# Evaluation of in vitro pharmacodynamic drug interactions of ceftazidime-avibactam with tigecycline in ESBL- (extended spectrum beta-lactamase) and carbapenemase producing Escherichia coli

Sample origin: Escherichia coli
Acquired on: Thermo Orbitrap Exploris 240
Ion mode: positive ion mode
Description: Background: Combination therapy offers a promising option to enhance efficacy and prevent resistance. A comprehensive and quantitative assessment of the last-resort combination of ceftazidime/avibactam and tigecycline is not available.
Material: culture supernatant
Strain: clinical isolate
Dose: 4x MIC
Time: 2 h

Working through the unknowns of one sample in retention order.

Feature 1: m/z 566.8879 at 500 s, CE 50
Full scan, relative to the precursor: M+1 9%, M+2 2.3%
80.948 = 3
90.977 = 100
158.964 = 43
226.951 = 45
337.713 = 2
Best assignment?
Likely inorganic or metal-containing ion.

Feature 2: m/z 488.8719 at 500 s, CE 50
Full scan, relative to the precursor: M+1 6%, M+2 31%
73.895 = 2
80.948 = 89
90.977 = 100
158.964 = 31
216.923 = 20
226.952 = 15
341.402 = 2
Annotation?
Likely inorganic or metal-containing ion.

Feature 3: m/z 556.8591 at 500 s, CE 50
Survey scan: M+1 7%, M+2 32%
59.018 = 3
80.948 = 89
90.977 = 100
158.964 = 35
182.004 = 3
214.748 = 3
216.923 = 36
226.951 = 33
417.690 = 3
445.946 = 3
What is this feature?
Likely inorganic or metal-containing ion.

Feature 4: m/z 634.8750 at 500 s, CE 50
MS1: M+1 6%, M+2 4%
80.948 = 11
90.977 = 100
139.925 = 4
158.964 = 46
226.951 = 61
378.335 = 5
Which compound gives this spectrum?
Likely inorganic or metal-containing ion.

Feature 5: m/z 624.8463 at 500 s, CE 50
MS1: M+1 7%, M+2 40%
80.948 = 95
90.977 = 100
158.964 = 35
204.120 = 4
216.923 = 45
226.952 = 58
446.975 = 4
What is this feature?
Likely inorganic or metal-containing ion.

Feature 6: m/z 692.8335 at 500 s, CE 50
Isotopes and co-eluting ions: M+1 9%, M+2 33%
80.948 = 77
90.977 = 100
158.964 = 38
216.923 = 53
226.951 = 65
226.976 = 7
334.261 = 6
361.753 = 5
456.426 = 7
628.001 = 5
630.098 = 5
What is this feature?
Likely inorganic or metal-containing ion.

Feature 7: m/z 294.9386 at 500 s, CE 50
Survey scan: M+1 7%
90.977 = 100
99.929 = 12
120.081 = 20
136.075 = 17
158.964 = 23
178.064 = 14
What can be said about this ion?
Probably not a sample metabolite as such: salt cluster ion, C4O4F6Na3+.

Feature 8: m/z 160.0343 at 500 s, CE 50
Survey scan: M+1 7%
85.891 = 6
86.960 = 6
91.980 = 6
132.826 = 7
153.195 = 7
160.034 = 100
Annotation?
Likely inorganic or metal-containing ion.

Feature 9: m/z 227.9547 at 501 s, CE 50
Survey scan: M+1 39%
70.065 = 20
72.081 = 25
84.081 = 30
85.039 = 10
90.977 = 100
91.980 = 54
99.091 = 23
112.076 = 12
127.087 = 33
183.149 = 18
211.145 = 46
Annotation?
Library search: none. Formula: undetermined.

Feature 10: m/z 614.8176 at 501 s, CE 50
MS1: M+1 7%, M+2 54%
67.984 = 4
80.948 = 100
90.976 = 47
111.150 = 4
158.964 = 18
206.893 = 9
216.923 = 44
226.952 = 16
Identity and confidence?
Likely inorganic or metal-containing ion.

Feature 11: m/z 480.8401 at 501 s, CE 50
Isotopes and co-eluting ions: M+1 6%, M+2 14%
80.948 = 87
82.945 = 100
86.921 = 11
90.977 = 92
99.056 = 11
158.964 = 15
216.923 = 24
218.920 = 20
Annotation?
Likely inorganic or metal-containing ion.

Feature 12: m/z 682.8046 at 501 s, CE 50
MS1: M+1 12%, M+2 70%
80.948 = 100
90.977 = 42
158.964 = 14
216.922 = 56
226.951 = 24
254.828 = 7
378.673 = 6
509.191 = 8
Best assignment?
Likely inorganic or metal-containing ion.

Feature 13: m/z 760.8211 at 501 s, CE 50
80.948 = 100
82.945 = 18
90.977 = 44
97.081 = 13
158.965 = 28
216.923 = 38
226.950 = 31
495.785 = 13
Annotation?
Probably not a sample metabolite as such: salt cluster ion, C10H10O20ClNa12+.

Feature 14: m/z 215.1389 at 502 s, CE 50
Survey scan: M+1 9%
70.065 = 100 C4H8N+ (C6H11NO3 lost)
72.081 = 3
116.071 = 2
Identity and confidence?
Likely H-Pro-Val-OH, CC(C)C(NC(=O)C1CCCN1)C(=O)O or a close isomer (C10H18N2O3, [M+H]+). Class: Carboxylic acids and derivatives.
Ranked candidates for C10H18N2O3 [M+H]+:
H-Pro-Val-OH, CC(C)C(NC(=O)C1CCCN1)C(=O)O: 0.78
something else: 0.22

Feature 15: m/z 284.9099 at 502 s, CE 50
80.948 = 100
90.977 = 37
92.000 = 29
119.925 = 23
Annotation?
Likely inorganic or metal-containing ion.
